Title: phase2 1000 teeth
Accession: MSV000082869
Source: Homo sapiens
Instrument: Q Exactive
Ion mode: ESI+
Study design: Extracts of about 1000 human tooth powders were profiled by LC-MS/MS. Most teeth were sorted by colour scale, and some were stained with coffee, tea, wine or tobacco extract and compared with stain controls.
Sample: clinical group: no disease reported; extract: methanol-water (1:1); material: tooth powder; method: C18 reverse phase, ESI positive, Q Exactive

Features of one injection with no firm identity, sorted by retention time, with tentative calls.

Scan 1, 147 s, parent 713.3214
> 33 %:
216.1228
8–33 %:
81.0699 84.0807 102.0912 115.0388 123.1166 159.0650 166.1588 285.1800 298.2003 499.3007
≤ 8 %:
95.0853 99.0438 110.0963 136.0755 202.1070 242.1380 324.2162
By mass alone: 166.1588 C11H20N+, 136.0755 C8H10NO+, 123.1166 C9H15+, 115.0388 C5H7O3+, 102.0912 C5H12NO+, 99.0438 C5H7O2+, 84.0807 C5H10N+, 81.0699 C6H9+.

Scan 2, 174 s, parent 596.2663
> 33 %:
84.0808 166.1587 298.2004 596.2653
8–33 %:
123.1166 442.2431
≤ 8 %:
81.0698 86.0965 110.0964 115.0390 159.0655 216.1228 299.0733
Ion formula probably C27H43NNaO12+. Another ion of the same compound would help confirm this.
Peak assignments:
- 81.0698: C6H9+
- 84.0808: C5H10N+
- 110.0964: C7H12N+
- 123.1166: C9H15+
- 159.0655: C7H11O4+
- 166.1587: C11H20N+
- 298.2004: C16H28NO4+
- 299.0733: C11H16NaO8+
- 442.2431: C22H36NO8+ loss of C5H7NaO4
- 596.2653: C27H43NNaO12+ (precursor)

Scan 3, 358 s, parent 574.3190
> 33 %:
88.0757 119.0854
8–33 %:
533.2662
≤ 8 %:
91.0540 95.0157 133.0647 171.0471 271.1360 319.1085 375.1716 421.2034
Candidate ion formulas, none certain: C32H48NO6S+ (88% of fragment height). Under C32H48NO6S+: peaks explained: 133.0647 C9H9O+, 119.0854 C9H11+, 95.0157 C2H7O2S+, 88.0757 C4H10NO+.

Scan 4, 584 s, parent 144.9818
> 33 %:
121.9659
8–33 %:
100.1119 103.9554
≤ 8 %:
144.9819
Likely iron adduct ion: FeC3H7NO2+. This scan alone may not settle the call.
